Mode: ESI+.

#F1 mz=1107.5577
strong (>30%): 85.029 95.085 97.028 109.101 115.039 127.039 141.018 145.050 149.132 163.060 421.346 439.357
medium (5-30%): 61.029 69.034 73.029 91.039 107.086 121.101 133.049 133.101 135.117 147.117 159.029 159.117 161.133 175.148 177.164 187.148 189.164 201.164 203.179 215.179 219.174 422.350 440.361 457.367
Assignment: [M+H]+ of C53H86O24; a weak lead is CC1(C)CC2C3=CCC4C5(C)CCC(OC6OC(C(=O)O)C(O)C(O)C6OC6OC(CO)C(O)C(O)C6OC6OC(CO)C(O)C(O)C6O)C(C)(CO)C5CCC4(C)C3(C)CCC2(C)C(OC2OCC(O)C(O)C2O)C1O or something close to it. (p = 0.53). tR 3.0 min.
Candidates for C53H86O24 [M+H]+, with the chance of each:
30% Soyasaponin A2, CC1(C)CC2C3=CCC4C5(C)CCC(OC6OC(C(=O)O)C(O)C(O)C6OC6OC(CO)C(O)C(O)C6O)C(C)(CO)C5CCC4(C)C3(C)CCC2(C)C(OC2OCC(O)C(OC3OC(CO)C(O)C(O)C3O)C2O)C1O
12% CC1(C)CC2C3=CCC4C5(C)CCC(OC6OC(C(=O)O)C(O)C(O)C6OC6OC(CO)C(O)C(O)C6O)C(C)(CO)C5CCC4(C)C3(C)CCC2(C)C(OC2OCC(O)C(O)C2OC2OC(CO)C(O)C(O)C2O)C1O
6% CC1(C)CC2C3=CCC4C5(C)CCC(OC6OC(C(=O)O)C(O)C(O)C6OC6OC(CO)C(O)C(O)C6OC6OC(CO)C(O)C(O)C6O)C(C)(CO)C5CCC4(C)C3(C)CCC2(C)C(OC2OCC(O)C(O)C2O)C1O
6% CC1(C)CC(O)C2(CO)C(O)CC3(C)C(=CCC4C5(C)CCC(OC6OC(C(=O)O)C(O)C(OC7OCC(O)C(O)C7OC7OC(CO)C(O)C(O)C7O)C6OC6OC(CO)C(O)C(O)C6O)C(C)(C)C5CCC43C)C2C1
46% none of these
Peak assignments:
m/z 457.367 C30H49O3+
m/z 439.357 C30H47O2+
m/z 421.346 C30H45O+
m/z 219.174 C15H23O+
m/z 215.179 C16H23+
m/z 203.179 C15H23+
m/z 201.164 C15H21+
m/z 189.164 C14H21+
m/z 187.148 C14H19+
m/z 177.164 C13H21+
m/z 175.148 C13H19+
m/z 163.060 C6H11O5+
m/z 161.133 C12H17+
m/z 159.117 C12H15+
m/z 159.029 C6H7O5+
m/z 149.132 C11H17+
m/z 147.117 C11H15+
m/z 145.050 C6H9O4+
m/z 141.018 C6H5O4+
m/z 135.117 C10H15+
m/z 133.101 C10H13+
m/z 133.049 C5H9O4+
m/z 127.039 C6H7O3+
m/z 115.039 C5H7O3+
m/z 109.101 C8H13+
m/z 107.086 C8H11+
m/z 97.028 C5H5O2+
m/z 95.085 C7H11+
m/z 91.039 C3H7O3+
m/z 85.029 C4H5O2+
m/z 73.029 C3H5O2+
m/z 69.034 C4H5O+
m/z 61.029 C2H5O2+

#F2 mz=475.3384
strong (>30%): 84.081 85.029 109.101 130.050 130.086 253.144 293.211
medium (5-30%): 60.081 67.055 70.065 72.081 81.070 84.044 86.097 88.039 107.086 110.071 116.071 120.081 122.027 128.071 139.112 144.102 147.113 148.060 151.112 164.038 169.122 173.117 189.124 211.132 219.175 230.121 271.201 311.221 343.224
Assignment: Small ions: 130.050 C5H8NO3+, 120.081 C8H10N+, 116.071 C5H10NO2+, 109.101 C8H13+, 107.086 C8H11+, 88.039 C3H6NO2+, 86.097 C5H12N+, 85.029 C4H5O2+, 84.081 C5H10N+, 84.044 C4H6NO+, 81.070 C6H9+, 72.081 C4H10N+, 70.065 C4H8N+, 67.055 C5H7+, 60.081 C3H10N+. Possible markers: 86.097 (leucine or isoleucine immonium), 85.029 (the acylcarnitine marker), 84.081 (lysine or pipecolate immonium). tR 3.0 min.

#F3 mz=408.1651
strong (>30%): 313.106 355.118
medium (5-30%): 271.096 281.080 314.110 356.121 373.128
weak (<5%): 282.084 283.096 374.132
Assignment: Tentatively COc1cc(CCC(=O)O)cc(-c2cc(CCC(=O)O)cc(OC)c2O)c1O (C20H22O8, [M+NH4]+). (p = 0.64). tR 3.0 min.
Candidates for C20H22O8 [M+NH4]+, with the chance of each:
64% COc1cc(CCC(=O)O)cc(-c2cc(CCC(=O)O)cc(OC)c2O)c1O
36% none of these
Peak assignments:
m/z 373.128 C20H21O7+ loss of H2O + NH3
m/z 355.118 C20H19O6+ loss of 2 H2O + NH3
m/z 313.106 C18H17O5+ loss of C2H9NO3
m/z 281.080 C17H13O4+
m/z 271.096 C16H15O4+

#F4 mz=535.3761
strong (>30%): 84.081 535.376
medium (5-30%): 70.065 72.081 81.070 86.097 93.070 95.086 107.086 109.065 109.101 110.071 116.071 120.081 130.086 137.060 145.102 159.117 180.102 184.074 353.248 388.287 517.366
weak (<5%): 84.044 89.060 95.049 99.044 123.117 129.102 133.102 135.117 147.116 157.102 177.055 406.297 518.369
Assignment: Losses from the precursor: H2O to 517.366. Formula candidates: C30H51N2O6+, score 0.51. Top candidate: [M+H]+ of C30H50N2O6. Assuming C30H51N2O6+: fragment formulas: 517.366 C30H49N2O5+, 406.297 C24H40NO4+, 180.102 C10H14NO2+, 177.055 C10H9O3+, 159.117 C12H15+, 157.102 C12H13+, 147.116 C11H15+, 145.102 C11H13+, 137.060 C8H9O2+, 135.117 C10H15+, 133.102 C10H13+, 130.086 C6H12NO2+, 129.102 C6H13N2O+, 123.117 C9H15+, 120.081 C8H10N+, 116.071 C5H10NO2+, 109.101 C8H13+, 109.065 C7H9O+, 107.086 C8H11+, 99.044 C5H7O2+, 95.086 C7H11+, 95.049 C6H7O+, 93.070 C7H9+, 86.097 C5H12N+, 84.081 C5H10N+, 84.044 C4H6NO+, 81.070 C6H9+, 72.081 C4H10N+, 70.065 C4H8N+. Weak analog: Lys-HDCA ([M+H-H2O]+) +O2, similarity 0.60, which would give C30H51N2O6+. tR 3.0 min.

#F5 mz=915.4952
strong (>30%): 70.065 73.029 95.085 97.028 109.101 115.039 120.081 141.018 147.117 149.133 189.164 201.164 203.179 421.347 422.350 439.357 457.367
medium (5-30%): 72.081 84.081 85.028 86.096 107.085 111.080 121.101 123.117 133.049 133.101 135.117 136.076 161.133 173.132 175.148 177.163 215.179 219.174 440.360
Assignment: Small ions: 173.132 C13H17+, 161.133 C12H17+, 149.133 C11H17+, 147.117 C11H15+, 135.117 C10H15+, 133.101 C10H13+, 123.117 C9H15+, 120.081 C8H10N+, 115.039 C5H7O3+, 109.101 C8H13+, 107.085 C8H11+, 95.085 C7H11+, 86.096 C5H12N+, 85.028 C4H5O2+, 84.081 C5H10N+, 73.029 C3H5O2+, 72.081 C4H10N+, 70.065 C4H8N+. Possible markers: 120.081 (phenylalanine immonium), 86.096 (leucine or isoleucine immonium), 84.081 (lysine or pipecolate immonium). tR 3.1 min.

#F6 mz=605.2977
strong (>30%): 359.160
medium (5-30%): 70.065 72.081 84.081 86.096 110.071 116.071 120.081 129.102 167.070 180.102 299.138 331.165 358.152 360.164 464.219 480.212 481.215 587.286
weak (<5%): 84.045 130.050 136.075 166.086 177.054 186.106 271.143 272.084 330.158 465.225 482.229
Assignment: C33H41N4O7+; most likely C33H40N4O7 as [M+H]+. No structure assigned. (p = 0.77). tR 3.1 min.
Peak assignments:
m/z 587.286 C33H39N4O6+ loss of H2O
m/z 482.229 C26H32N3O6+
m/z 481.215 C30H29N2O4+
m/z 480.212 C26H30N3O6+
m/z 465.225 C28H33O6+
m/z 464.219 C26H30N3O5+
m/z 359.160 C19H23N2O5+
m/z 358.152 C19H22N2O5+•
m/z 331.165 C18H23N2O4+
m/z 299.138 C17H19N2O3+
m/z 180.102 C10H14NO2+
m/z 167.070 C9H11O3+
m/z 166.086 C9H12NO2+
m/z 129.102 C6H13N2O+
m/z 120.081 C8H10N+
m/z 116.071 C5H10NO2+
m/z 110.071 C5H8N3+
m/z 86.096 C5H12N+
m/z 84.081 C5H10N+
m/z 84.045 C4H6NO+
m/z 72.081 C4H10N+
m/z 70.065 C4H8N+

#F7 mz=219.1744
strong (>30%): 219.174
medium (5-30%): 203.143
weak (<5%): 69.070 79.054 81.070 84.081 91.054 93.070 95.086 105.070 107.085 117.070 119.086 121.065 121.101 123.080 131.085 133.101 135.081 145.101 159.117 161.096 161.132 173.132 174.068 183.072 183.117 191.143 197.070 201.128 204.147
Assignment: Ion formula probably C15H23O+. (p = 0.74). tR 3.1 min.
Candidates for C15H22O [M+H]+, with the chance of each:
38% 3,5-Di-tert-butylbenzaldehyde, CC(C)(C)c1cc(C=O)cc(C(C)(C)C)c1
62% none of these
Peak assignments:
m/z 219.174 C15H23O+ precursor
m/z 203.143 C14H19O+ loss of CH4
m/z 173.132 C13H17+ loss of C2H6O
m/z 161.132 C12H17+ loss of C3H6O
m/z 159.117 C12H15+ loss of C3H8O
m/z 145.101 C11H13+ loss of C4H10O
m/z 135.081 C9H11O+ loss of C6H12
m/z 133.101 C10H13+ loss of C5H10O
m/z 131.085 C10H11+ loss of C5H12O
m/z 123.080 C8H11O+ loss of C7H12
m/z 121.065 C8H9O+ loss of C7H14
m/z 119.086 C9H11+
m/z 107.085 C8H11+
m/z 105.070 C8H9+
m/z 95.086 C7H11+
m/z 93.070 C7H9+
m/z 91.054 C7H7+
m/z 81.070 C6H9+

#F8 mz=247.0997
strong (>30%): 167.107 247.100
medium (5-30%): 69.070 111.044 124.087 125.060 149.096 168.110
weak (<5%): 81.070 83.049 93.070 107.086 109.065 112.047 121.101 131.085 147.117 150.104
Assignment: Ion formula probably C11H19O4S+. (p = 0.62). tR 3.1 min.
Peak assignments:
m/z 247.100 C11H19O4S+ precursor
m/z 167.107 C10H15O2+ loss of CH4O2S
m/z 149.096 C10H13O+ loss of CH6O3S
m/z 131.085 C10H11+
m/z 125.060 C7H9O2+
m/z 111.044 C6H7O2+
m/z 69.070 C5H9+

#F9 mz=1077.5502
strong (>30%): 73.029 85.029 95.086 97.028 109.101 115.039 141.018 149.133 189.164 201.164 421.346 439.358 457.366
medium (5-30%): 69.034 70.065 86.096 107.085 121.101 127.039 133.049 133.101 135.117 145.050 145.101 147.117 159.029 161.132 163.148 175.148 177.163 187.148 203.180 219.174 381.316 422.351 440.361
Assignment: Small ions: 163.148 C12H19+, 161.132 C12H17+, 149.133 C11H17+, 147.117 C11H15+, 145.101 C11H13+, 135.117 C10H15+, 133.101 C10H13+, 115.039 C5H7O3+, 109.101 C8H13+, 107.085 C8H11+, 95.086 C7H11+, 86.096 C5H12N+, 85.029 C4H5O2+, 73.029 C3H5O2+, 70.065 C4H8N+. Possible markers: 86.096 (leucine or isoleucine immonium), 70.065 (proline immonium). tR 3.1 min.

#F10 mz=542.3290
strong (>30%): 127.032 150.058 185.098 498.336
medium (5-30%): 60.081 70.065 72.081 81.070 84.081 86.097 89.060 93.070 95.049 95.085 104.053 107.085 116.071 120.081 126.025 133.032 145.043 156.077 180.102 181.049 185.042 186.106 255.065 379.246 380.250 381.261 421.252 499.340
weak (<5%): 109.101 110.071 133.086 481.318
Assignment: Ion formula probably C26H49NNaO9+. This ion alone may not settle the call. tR 3.1 min.

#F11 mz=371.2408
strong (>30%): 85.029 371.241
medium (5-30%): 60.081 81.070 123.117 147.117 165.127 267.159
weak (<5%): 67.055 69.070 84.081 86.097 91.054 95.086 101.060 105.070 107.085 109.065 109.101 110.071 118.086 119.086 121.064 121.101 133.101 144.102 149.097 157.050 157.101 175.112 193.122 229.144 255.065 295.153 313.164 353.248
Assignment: Small ions: 147.117 C11H15+, 123.117 C9H15+, 105.070 C8H9+, 95.086 C7H11+, 85.029 C4H5O2+, 81.070 C6H9+, 60.081 C3H10N+. Possible markers: 85.029 (the acylcarnitine marker). tR 3.1 min.

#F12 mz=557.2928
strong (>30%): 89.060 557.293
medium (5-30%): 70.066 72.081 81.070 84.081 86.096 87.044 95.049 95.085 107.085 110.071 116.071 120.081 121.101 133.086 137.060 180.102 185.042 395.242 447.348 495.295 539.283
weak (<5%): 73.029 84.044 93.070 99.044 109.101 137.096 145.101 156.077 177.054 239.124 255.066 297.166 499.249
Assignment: Ion formula probably C24H41N6O9+. The call may need more than this one scan. (p = 0.70). tR 3.1 min.
Peak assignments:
m/z 557.293 C24H41N6O9+ precursor
m/z 539.283 C24H39N6O8+ loss of H2O
m/z 499.249 C21H35N6O8+ loss of C3H6O
m/z 495.295 C23H39N6O6+ loss of CH2O3
m/z 180.102 C10H14NO2+
m/z 177.054 C10H9O3+
m/z 156.077 C6H10N3O2+
m/z 145.101 C11H13+
m/z 137.096 C9H13O+
m/z 137.060 C8H9O2+
m/z 133.086 C6H13O3+
m/z 120.081 C8H10N+
m/z 116.071 C5H10NO2+
m/z 110.071 C5H8N3+
m/z 109.101 C8H13+
m/z 107.085 C8H11+
m/z 99.044 C5H7O2+
m/z 95.085 C7H11+
m/z 95.049 C6H7O+
m/z 93.070 C7H9+
m/z 89.060 C4H9O2+
m/z 87.044 C4H7O2+
m/z 86.096 C5H12N+
m/z 84.081 C5H10N+
m/z 84.044 C4H6NO+
m/z 81.070 C6H9+
m/z 73.029 C3H5O2+
m/z 72.081 C4H10N+
m/z 70.066 C4H8N+

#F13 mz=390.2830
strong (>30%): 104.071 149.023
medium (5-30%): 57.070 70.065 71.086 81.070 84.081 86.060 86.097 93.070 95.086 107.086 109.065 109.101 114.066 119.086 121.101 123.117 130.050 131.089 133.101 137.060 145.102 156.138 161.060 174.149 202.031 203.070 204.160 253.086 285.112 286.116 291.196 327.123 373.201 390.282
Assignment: Ion formula probably C20H40NO6+. This scan alone may not settle the call. (p = 0.69). tR 3.1 min.
Peak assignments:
m/z 390.282 C20H40NO6+ precursor
m/z 291.196 C18H27O3+ loss of C2H13NO3
m/z 204.160 C10H22NO3+
m/z 174.149 C9H20NO2+
m/z 161.060 C10H9O2+
m/z 156.138 C9H18NO+
m/z 149.023 C8H5O3+
m/z 145.102 C11H13+
m/z 137.060 C8H9O2+
m/z 133.101 C10H13+
m/z 123.117 C9H15+
m/z 119.086 C9H11+
m/z 109.101 C8H13+
m/z 109.065 C7H9O+
m/z 107.086 C8H11+
m/z 95.086 C7H11+
m/z 93.070 C7H9+
m/z 81.070 C6H9+
m/z 71.086 C5H11+
m/z 57.070 C4H9+

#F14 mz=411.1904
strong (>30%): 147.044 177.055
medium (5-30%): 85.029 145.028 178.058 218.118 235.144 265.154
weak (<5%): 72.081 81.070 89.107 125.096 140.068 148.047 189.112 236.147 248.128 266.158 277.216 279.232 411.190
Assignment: Likely COc1cc(C=CC(=O)NCCCCNC(=O)C=Cc2ccc(O)cc2)ccc1O (C23H26N2O5, [M+H]+). Class: Cinnamic acids and derivatives. (p = 0.71). tR 3.2 min.
Candidates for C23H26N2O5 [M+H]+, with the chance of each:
71% COc1cc(C=CC(=O)NCCCCNC(=O)C=Cc2ccc(O)cc2)ccc1O
4% Coumaroyl feruloylputrescine, COc1cc(C=CC(=O)N(CCCCN)C(=O)C=Cc2ccc(O)cc2)ccc1O
25% none of these
Peak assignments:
m/z 411.190 C23H27N2O5+ precursor
m/z 265.154 C14H21N2O3+
m/z 235.144 C13H19N2O2+ (*NCCCCNC(=O)C=Cc1ccc(O)cc1)
m/z 218.118 C13H16NO2+ (*CCCCNC(=O)C=Cc1ccc(O)cc1)
m/z 189.112 C9H17O4+
m/z 177.055 C10H9O3+ feruloyl acylium
m/z 147.044 C9H7O2+ coumaroyl acylium
m/z 145.028 C9H5O2+
m/z 85.029 C4H5O2+
m/z 72.081 C4H10N+

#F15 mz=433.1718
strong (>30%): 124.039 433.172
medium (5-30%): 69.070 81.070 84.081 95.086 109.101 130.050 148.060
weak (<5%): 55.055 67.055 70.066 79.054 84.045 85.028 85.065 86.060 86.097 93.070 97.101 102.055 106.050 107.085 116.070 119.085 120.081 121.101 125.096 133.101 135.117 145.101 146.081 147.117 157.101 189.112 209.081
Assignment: C23H26N2NaO5+; most likely C23H26N2O5 as [M+Na]+. No structure assigned. This ion alone may not settle the call. (p = 0.81). tR 3.2 min.
Peak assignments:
m/z 433.172 C23H26N2NaO5+ precursor
m/z 209.081 C11H13O4+
m/z 189.112 C9H17O4+
m/z 157.101 C12H13+
m/z 148.060 C5H10NO4+
m/z 147.117 C11H15+
m/z 146.081 C6H12NO3+
m/z 145.101 C11H13+
m/z 135.117 C10H15+
m/z 133.101 C10H13+
m/z 130.050 C5H8NO3+
m/z 125.096 C8H13O+
m/z 124.039 C6H6NO2+
m/z 120.081 C8H10N+
m/z 119.085 C9H11+
m/z 116.070 C5H10NO2+
m/z 109.101 C8H13+
m/z 107.085 C8H11+
m/z 106.050 C3H8NO3+
m/z 102.055 C4H8NO2+
m/z 97.101 C7H13+
m/z 95.086 C7H11+
m/z 93.070 C7H9+
m/z 86.097 C5H12N+
m/z 86.060 C4H8NO+
m/z 85.065 C5H9O+
m/z 85.028 C4H5O2+
m/z 84.081 C5H10N+
m/z 84.045 C4H6NO+
m/z 81.070 C6H9+
m/z 79.054 C6H7+
m/z 70.066 C4H8N+
m/z 69.070 C5H9+
m/z 67.055 C5H7+
m/z 55.055 C4H7+

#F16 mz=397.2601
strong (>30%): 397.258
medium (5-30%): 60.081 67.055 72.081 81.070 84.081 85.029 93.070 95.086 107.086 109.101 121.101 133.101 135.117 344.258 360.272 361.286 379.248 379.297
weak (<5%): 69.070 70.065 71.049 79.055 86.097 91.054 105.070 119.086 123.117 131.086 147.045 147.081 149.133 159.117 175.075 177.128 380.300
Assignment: Small ions: 159.117 C12H15+, 149.133 C11H17+, 135.117 C10H15+, 133.101 C10H13+, 131.086 C10H11+, 123.117 C9H15+, 119.086 C9H11+, 109.101 C8H13+, 107.086 C8H11+, 105.070 C8H9+, 95.086 C7H11+, 93.070 C7H9+, 91.054 C7H7+, 86.097 C5H12N+, 85.029 C4H5O2+, 84.081 C5H10N+, 81.070 C6H9+, 79.055 C6H7+, 72.081 C4H10N+, 70.065 C4H8N+, 69.070 C5H9+, 67.055 C5H7+, 60.081 C3H10N+. Possible markers: 91.054 (benzyl or tropylium), 86.097 (leucine or isoleucine immonium), 85.029 (the acylcarnitine marker). Formula candidates: C23H33N4O2+, score 0.45. tR 3.2 min.

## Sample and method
Sample origin: Mus musculus
Acquired on: Q Exactive
Preparation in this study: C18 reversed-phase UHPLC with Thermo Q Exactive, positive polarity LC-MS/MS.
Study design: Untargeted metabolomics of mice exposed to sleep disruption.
Strain: C57BL/6N
Method: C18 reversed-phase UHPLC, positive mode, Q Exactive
Treatment: sleep disruption (group not specified)
Title: ONR MouseStudy
